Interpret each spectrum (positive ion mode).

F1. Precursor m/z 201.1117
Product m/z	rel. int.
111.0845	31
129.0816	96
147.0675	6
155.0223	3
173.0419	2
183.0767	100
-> Ion formula probably C10H17O4+. A better scan would help confirm this. Some main peaks are unassigned, so the spectrum may be mixed. Retention 421 s.

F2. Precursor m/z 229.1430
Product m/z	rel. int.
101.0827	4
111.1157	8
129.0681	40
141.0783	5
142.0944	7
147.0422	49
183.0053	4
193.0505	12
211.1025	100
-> Ion formula probably C12H21O4+. A better scan would help confirm this. Some main peaks are unassigned, so the spectrum may be mixed. Retention 422 s.

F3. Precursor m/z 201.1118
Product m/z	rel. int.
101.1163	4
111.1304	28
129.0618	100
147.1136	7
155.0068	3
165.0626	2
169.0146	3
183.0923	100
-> Ion formula probably C10H17O4+. A better scan would help confirm this. Some main peaks are unassigned, so the spectrum may be mixed. Retention 422 s.

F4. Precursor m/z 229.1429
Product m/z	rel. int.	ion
111.0593	6
129.0839	35
141.1606	4
142.1016	9
147.0627	45
183.0062	4
193.1163	12
211.1313	100	C12H19O3+ (loss of H2O)
-> Ion C12H21O4+, likely [M+H]+ of C12H20O4; structure open. Estimated probability 0.72. Retention 423 s.

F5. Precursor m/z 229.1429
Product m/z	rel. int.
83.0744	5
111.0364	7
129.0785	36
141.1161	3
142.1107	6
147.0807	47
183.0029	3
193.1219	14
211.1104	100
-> Ion formula probably C12H21O4+. A better scan would help confirm this. Some main peaks are unassigned, so the spectrum may be mixed. Retention 424 s.

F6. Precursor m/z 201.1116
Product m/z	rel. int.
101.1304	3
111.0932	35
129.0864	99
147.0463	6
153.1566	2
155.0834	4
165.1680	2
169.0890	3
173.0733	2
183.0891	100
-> Ion formula probably C10H17O4+. A better scan would help confirm this. Some main peaks are unassigned, so the spectrum may be mixed. Retention 424 s.

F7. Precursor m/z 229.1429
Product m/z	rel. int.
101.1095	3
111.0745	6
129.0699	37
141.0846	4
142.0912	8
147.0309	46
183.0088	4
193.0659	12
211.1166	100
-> Ion formula probably C12H21O4+. A better scan would help confirm this. Some main peaks are unassigned, so the spectrum may be mixed. Retention 425 s.

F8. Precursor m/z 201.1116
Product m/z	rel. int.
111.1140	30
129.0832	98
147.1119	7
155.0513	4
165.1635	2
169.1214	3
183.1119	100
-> Ion formula probably C10H17O4+. A better scan would help confirm this. Some main peaks are unassigned, so the spectrum may be mixed. Retention 426 s.

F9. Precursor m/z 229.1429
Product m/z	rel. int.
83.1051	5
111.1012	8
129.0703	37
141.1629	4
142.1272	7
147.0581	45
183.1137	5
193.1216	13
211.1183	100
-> Ion formula C12H21O4+; adduct and structure open. A better scan would help confirm this. Some main peaks are unassigned, so the spectrum may be mixed. Retention 427 s.

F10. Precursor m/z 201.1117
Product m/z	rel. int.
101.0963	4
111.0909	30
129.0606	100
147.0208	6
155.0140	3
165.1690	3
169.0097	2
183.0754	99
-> Ion formula probably C10H17O4+. A better scan would help confirm this. Some main peaks are unassigned, so the spectrum may be mixed. Retention 427 s.

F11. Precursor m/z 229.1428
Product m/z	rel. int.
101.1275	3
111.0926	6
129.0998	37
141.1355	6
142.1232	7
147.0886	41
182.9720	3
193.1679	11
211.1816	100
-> Ion formula probably C12H21O4+. A better scan would help confirm this. Some main peaks are unassigned, so the spectrum may be mixed. Retention 428 s.

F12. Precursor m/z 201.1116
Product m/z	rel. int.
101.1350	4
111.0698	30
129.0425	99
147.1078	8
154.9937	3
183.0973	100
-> Ion formula probably C10H17O4+. A better scan would help confirm this. Some main peaks are unassigned, so the spectrum may be mixed. Retention 428 s.

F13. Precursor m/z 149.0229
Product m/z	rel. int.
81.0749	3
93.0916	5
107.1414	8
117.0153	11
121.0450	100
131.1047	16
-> Ion formula probably C8H5O3+. A better scan would help confirm this. Some main peaks are unassigned, so the spectrum may be mixed. Retention 428 s.

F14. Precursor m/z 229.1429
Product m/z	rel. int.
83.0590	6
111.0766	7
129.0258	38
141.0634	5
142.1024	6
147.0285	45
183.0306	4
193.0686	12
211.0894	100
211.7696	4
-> Ion formula probably C12H21O4+. A better scan would help confirm this. Some main peaks are unassigned, so the spectrum may be mixed. Retention 429 s.

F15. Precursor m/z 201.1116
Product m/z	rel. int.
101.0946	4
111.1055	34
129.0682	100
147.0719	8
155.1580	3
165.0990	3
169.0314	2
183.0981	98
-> Ion formula probably C10H17O4+. A better scan would help confirm this. Some main peaks are unassigned, so the spectrum may be mixed. Retention 429 s.

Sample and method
Source: Homo sapiens
MS platform: LTQ Orbitrap Velos (Thermo Scientific)
Study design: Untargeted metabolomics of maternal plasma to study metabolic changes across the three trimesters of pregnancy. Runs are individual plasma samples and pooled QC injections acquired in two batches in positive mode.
Material: maternal plasma
Title: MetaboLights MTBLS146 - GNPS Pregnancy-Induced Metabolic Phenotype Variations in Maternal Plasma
